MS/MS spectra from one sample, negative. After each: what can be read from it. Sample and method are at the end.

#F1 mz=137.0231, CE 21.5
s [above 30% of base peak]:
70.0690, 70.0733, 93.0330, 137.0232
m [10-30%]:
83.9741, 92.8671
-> Likely inorganic or metal-containing ion. A better scan would help confirm this. Estimated probability 0.78. RT 24.2 min.

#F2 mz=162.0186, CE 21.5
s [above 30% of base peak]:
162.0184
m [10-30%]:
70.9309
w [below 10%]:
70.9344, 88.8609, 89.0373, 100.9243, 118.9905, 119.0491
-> Likely inorganic or metal-containing ion. Estimated probability 0.80. RT 24.2 min.

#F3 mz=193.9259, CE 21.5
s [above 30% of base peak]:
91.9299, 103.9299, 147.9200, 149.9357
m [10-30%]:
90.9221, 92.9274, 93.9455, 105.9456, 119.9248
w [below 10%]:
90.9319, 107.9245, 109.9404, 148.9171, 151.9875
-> Likely inorganic or metal-containing ion. Estimated probability 0.80. RT 24.2 min.

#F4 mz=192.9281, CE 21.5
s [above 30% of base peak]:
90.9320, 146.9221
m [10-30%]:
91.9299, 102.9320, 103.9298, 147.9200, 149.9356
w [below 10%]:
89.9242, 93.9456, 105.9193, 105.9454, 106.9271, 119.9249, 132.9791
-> Likely inorganic or metal-containing ion. Estimated probability 0.80. RT 24.2 min.

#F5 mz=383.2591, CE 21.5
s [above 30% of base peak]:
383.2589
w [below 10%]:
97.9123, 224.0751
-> Composition C25H35O3-; not identified further. A better scan would help confirm this. RT 24.2 min.

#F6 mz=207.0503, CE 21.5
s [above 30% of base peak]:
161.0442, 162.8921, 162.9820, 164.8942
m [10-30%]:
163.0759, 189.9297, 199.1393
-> Likely inorganic or metal-containing ion. Estimated probability 0.80. The spectrum may be mixed. RT 24.2 min.

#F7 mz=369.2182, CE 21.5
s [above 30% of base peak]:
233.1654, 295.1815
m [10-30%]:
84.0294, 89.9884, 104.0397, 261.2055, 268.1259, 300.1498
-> Tentative composition C22H29N2O3-. A better scan would help confirm this. Estimated probability 0.80. RT 24.2 min.
Peaks: 295.1815 C19H23N2O- (loss of C3H6O2) | 268.1259 C21H16-• | 233.1654 C14H21N2O-

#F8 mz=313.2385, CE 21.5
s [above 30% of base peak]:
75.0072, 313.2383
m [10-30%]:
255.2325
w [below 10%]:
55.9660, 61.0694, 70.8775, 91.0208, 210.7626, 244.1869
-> Ion C18H33O4-, likely [M-H]- of C18H34O4; structure open. Much of the strong signal is not assigned to this ion. RT 24.2 min.

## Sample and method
Sample origin: Solanum lycopersicum
Mass spectrometer: Thermo Q Exactive Plus Orbitrap
This injection: treatment: hypoxia (48 h waterlogging); method: C30 reversed phase, negative mode; material: roots; strain: Moneymaker; extract: isopropanol/chloroform/methanol lipid extraction; chromatography: Reversed phase; Thermo Accucore C30 (150 x 2.1mm,2.6um)
Title: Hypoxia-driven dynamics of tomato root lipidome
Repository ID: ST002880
